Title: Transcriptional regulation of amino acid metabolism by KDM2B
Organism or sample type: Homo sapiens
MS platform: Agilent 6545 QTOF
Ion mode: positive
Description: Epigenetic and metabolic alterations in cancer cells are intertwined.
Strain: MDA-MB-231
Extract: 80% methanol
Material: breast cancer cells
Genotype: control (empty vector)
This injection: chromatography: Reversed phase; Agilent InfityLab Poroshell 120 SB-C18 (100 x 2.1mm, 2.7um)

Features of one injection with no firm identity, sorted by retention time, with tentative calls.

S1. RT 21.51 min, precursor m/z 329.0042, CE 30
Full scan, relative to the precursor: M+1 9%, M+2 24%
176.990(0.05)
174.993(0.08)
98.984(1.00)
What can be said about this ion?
Ion formula probably C9H19Cl3O4P+. Class: Organic phosphoric acids and derivatives. The selected precursor is its M+2 isotope peak.

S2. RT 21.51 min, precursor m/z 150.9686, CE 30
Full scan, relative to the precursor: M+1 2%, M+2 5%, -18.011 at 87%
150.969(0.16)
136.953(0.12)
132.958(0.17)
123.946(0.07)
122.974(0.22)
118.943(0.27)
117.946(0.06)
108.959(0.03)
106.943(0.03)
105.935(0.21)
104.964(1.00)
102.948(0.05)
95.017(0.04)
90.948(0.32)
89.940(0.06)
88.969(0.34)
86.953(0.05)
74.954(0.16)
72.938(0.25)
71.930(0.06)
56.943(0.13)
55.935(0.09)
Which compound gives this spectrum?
Reads as inorganic or metal-containing ion.

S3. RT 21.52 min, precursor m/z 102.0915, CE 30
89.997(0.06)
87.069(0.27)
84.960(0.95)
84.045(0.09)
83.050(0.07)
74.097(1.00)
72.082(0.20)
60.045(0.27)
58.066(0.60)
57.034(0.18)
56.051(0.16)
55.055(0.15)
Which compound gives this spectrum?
Ion formula probably C5H12NO+.
Assigned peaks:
  74.097 C4H12N+ loss of CO
  72.082 C4H10N+ loss of CH2O
  60.045 C2H6NO+ loss of C3H6
  58.066 C3H8N+ loss of C2H4O
  57.034 C3H5O+ loss of C2H7N
  56.051 C3H6N+ loss of C2H6O
  55.055 C4H7+ loss of CH5NO

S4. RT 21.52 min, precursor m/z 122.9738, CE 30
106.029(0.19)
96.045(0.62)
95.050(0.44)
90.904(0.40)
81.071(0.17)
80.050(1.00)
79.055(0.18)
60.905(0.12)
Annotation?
No annotation.

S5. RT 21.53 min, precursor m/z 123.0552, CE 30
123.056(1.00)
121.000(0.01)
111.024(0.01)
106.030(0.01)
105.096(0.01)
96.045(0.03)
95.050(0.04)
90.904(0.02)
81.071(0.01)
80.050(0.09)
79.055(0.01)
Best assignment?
Ion C6H7N2O+, likely [M+H]+ of C6H6N2O; structure open. This scan alone may not settle the call.
Assigned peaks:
  123.056 C6H7N2O+ (precursor)
  106.030 C6H4NO+ loss of NH3
  96.045 C5H6NO+ loss of HCN
  80.050 C5H6N+ loss of HNCO
Candidates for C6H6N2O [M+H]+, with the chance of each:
  30% Nicotinamide, NC(=O)c1cccnc1
  29% Isonicotinamide, NC(=O)c1ccncc1
  5% 5H-imidazo[2,1-b][1,3]oxazine, C1=COc2nccn2C1
  36% something else

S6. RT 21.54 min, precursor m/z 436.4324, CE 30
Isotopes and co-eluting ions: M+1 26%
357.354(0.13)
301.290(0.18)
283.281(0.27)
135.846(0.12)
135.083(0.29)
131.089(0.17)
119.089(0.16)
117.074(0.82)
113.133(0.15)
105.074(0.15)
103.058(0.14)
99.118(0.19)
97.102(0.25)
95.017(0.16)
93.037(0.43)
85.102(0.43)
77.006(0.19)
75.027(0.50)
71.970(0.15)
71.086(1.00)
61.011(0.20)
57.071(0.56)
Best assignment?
Low-mass fragments fit 113.133 C8H17+, 97.102 C7H13+, 85.102 C6H13+, 71.086 C5H11+.

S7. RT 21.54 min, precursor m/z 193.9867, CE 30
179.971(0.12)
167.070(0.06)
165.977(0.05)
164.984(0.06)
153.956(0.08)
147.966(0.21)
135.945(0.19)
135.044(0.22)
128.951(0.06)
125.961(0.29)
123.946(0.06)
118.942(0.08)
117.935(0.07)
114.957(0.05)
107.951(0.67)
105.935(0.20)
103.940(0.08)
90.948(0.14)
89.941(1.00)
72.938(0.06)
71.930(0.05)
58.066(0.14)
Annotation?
Reads as inorganic or metal-containing ion.

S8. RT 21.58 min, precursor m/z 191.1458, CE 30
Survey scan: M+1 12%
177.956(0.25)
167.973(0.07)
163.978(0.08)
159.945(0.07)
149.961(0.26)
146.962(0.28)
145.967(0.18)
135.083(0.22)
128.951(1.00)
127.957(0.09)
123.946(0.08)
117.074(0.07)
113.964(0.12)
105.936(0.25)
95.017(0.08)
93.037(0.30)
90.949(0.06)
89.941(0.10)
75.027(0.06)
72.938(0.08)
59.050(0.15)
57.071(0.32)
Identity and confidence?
Ion formula probably C10H23OS+. This spectrum alone may not be enough to confirm it. Some main peaks are unassigned, so the spectrum may be mixed.

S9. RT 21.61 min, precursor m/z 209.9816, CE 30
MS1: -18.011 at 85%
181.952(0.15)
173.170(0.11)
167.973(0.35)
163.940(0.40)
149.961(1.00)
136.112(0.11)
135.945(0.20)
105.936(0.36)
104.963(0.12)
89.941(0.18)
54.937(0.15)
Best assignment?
Reads as inorganic or metal-containing ion.

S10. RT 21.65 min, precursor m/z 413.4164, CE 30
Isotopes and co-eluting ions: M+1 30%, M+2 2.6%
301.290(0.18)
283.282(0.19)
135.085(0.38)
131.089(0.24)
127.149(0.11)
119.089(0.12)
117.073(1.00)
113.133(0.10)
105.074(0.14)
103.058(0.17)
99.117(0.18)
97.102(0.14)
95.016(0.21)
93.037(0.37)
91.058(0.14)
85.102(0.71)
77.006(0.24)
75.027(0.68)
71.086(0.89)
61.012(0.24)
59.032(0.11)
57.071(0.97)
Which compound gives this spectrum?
Low-mass fragments fit 127.149 C9H19+, 113.133 C8H17+, 99.117 C7H15+, 97.102 C7H13+, 85.102 C6H13+, 71.086 C5H11+.

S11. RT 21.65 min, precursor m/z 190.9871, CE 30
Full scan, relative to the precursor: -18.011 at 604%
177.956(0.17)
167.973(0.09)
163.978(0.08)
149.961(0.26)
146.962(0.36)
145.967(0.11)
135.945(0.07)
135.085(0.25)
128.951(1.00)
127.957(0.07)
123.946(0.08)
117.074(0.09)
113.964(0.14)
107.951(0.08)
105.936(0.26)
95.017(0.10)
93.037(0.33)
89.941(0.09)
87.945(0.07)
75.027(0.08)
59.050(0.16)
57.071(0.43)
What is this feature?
Reads as inorganic or metal-containing ion.

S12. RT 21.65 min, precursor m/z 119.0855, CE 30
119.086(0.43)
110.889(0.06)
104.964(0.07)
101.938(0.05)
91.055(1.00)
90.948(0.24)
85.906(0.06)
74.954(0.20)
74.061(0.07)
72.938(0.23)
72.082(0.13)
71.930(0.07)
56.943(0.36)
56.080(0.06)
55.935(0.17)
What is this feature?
Composition C9H11+; not identified further. Possibly formed in the source. The spectrum may be mixed.

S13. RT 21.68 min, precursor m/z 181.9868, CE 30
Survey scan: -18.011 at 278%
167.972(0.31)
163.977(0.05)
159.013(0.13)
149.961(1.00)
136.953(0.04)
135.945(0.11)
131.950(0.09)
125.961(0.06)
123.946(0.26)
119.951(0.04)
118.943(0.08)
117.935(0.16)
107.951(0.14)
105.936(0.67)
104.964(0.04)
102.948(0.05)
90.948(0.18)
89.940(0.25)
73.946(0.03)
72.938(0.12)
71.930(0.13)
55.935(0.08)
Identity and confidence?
Reads as inorganic or metal-containing ion.

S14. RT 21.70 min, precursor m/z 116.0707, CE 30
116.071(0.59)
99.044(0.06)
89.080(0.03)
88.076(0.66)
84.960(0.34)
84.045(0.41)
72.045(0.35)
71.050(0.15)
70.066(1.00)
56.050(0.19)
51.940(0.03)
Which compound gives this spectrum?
Ion C5H10NO2+, likely [M+H]+ of C5H9NO2; structure open.
Assigned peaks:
  116.071 C5H10NO2+ (precursor)
  99.044 C5H7O2+ loss of NH3
  88.076 C4H10NO+ loss of CO
  84.045 C4H6NO+ loss of CH4O
  72.045 C3H6NO+ loss of C2H4O
  71.050 C4H7O+ loss of CH3NO
  70.066 C4H8N+ loss of CH2O2
  56.050 C3H6N+ loss of C2H4O2

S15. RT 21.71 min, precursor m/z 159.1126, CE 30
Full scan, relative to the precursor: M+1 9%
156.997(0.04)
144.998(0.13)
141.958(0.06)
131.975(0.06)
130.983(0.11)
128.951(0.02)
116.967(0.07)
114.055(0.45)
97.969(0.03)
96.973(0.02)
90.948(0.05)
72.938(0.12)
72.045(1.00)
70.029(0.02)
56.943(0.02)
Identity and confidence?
[M+H]+ of C7H14N2O2; a weak lead is N,N-dimethylmorpholine-4-carboxamide, CN(C)C(=O)N1CCOCC1 or something close to it.
Assigned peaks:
  114.055 C5H8NO2+ loss of C2H7N
  72.045 C3H6NO+ loss of C4H9NO
Candidates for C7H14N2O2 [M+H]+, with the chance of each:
  48% N,N-dimethylmorpholine-4-carboxamide, CN(C)C(=O)N1CCOCC1
  52% something else

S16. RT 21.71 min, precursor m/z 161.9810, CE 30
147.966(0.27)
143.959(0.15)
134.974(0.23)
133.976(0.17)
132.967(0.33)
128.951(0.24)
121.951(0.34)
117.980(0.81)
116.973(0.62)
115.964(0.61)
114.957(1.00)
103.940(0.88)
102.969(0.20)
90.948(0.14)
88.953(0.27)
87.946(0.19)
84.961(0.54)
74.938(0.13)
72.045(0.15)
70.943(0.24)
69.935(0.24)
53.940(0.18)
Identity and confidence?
Reads as inorganic or metal-containing ion.

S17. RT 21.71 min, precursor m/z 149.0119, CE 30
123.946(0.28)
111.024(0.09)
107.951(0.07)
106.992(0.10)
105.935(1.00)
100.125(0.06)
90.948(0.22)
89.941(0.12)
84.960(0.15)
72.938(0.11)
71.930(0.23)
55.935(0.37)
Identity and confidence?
Reads as inorganic or metal-containing ion.

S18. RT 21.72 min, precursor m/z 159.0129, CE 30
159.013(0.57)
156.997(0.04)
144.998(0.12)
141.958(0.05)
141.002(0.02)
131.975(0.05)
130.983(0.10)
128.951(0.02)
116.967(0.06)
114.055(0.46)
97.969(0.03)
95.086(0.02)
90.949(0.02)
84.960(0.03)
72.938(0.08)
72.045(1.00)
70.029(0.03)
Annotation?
Reads as inorganic or metal-containing ion. This scan alone may not settle the call.

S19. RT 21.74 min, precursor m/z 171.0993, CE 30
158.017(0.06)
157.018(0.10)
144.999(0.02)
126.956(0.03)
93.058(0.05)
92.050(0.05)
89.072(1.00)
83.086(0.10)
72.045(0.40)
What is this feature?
Composition C12H12N+; not identified further. The selected precursor is its M+1 isotope peak.

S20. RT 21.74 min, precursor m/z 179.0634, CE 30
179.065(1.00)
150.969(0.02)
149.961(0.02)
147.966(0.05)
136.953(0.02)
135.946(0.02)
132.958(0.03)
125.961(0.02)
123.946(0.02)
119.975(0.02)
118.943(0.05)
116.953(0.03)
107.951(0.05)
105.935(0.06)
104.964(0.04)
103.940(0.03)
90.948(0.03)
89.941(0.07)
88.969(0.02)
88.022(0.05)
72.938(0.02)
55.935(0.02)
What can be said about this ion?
Reads as inorganic or metal-containing ion.

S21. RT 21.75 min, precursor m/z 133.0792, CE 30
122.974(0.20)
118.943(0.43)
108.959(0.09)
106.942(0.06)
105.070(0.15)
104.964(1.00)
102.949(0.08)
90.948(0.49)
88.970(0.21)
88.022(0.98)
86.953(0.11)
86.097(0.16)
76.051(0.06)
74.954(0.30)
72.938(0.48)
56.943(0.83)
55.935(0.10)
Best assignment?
Reads as inorganic or metal-containing ion. The spectrum may be mixed.

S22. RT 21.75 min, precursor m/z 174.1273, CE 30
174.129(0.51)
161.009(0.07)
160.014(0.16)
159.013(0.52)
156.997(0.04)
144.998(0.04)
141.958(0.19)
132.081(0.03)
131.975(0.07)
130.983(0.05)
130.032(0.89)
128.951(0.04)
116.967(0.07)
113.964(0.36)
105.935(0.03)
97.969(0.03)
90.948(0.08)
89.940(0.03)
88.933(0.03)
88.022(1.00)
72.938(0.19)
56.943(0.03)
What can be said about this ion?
Ion formula probably C12H16N+. This spectrum alone may not be enough to confirm it. Some main peaks are unassigned, so the spectrum may be mixed. The spectrum may be mixed.
